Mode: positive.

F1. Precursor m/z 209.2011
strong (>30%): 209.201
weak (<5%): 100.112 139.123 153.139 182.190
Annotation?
C13H25N2+; most likely C13H24N2 as [M+H]+. No structure assigned. Confidence 0.82. tR 77.8 min.
Annotated peaks: 209.201: C13H25N2+ precursor; 182.190: C12H24N+; 153.139: C9H17N2+; 139.123: C8H15N2+; 100.112: C6H14N+

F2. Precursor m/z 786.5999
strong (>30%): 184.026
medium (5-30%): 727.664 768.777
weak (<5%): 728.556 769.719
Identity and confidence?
Tentative composition C44H85NO8P+. tR 78.0 min.

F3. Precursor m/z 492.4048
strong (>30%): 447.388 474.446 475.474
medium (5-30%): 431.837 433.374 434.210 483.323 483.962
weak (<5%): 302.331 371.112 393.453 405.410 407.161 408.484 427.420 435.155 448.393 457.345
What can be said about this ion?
Tentative composition C30H54NO4+. This scan alone may not settle the call. Some main peaks are unassigned, so the spectrum may be mixed. tR 78.0 min.

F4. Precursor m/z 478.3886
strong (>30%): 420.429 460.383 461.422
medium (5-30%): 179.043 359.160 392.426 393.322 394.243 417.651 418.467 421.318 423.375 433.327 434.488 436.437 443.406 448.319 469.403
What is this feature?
Tentative composition C29H52NO4+. tR 78.0 min.

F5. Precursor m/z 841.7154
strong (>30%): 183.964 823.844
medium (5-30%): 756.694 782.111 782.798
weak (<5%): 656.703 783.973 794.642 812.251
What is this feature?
Tentative composition C49H98N2O6P+. This scan alone may not settle the call. Some main peaks are unassigned, so the spectrum may be mixed. tR 78.1 min.

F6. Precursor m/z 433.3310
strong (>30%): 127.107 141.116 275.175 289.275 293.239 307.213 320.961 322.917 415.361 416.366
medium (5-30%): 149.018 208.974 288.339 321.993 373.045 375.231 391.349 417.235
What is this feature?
Tentative composition C27H45O4+. Some main peaks are unassigned, so the spectrum may be mixed. tR 78.2 min.

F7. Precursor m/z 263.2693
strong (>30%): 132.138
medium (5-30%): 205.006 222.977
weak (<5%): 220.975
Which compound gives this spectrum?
Tentative composition C14H35N2O2+. Confidence 0.81. tR 78.2 min.
Annotated peaks: 132.138: C7H18NO+

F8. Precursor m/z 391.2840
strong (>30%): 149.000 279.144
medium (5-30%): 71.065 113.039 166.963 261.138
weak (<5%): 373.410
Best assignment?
Tentative composition C24H39O4+. This scan alone may not settle the call. Some main peaks are unassigned, so the spectrum may be mixed. tR 78.4 min.

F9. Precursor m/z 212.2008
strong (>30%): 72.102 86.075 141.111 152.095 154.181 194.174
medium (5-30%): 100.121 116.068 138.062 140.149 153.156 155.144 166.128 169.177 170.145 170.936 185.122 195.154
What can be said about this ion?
Tentative composition C13H26NO+. Some main peaks are unassigned, so the spectrum may be mixed. tR 78.4 min.

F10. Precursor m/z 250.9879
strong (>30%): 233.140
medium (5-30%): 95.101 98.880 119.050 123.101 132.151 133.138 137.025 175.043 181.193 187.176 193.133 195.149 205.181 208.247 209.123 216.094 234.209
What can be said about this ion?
Reads as inorganic or metal-containing ion. This scan alone may not settle the call. Confidence 0.78. tR 78.5 min.

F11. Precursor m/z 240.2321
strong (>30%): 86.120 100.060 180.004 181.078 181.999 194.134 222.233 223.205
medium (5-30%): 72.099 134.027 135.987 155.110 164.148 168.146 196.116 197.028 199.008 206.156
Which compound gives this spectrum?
Tentative composition C15H30NO+. Some main peaks are unassigned, so the spectrum may be mixed. tR 78.5 min.

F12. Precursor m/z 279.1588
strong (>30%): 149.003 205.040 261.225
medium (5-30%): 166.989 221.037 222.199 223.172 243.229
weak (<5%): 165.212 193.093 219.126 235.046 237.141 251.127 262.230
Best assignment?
Composition C16H23O4+; not identified further. This scan alone may not settle the call. Some main peaks are unassigned, so the spectrum may be mixed. tR 78.6 min.

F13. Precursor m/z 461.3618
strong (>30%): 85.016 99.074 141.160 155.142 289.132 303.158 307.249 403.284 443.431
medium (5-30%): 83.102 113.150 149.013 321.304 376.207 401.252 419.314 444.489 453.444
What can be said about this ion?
Tentative composition C29H49O4+. Some main peaks are unassigned, so the spectrum may be mixed. tR 78.6 min.

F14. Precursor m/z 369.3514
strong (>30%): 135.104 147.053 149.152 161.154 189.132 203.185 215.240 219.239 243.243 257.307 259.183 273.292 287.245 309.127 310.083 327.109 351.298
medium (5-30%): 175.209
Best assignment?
Composition C27H45+; not identified further. This scan alone may not settle the call. Some main peaks are unassigned, so the spectrum may be mixed. tR 78.6 min.

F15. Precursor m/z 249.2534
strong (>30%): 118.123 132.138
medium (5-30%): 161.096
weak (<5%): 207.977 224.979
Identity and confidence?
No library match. No formula scored well. Low-mass fragments fit 132.138 C7H18NO+, 118.123 C6H16NO+. tR 78.6 min.

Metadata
Sample origin: Homo sapiens
Mass spectrometer: LTQ Orbitrap Velos
Material: primary lung fibroblasts
Method: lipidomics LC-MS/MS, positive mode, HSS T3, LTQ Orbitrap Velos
Time: 36 h
Treatment: mock infection (no virus)
Dataset: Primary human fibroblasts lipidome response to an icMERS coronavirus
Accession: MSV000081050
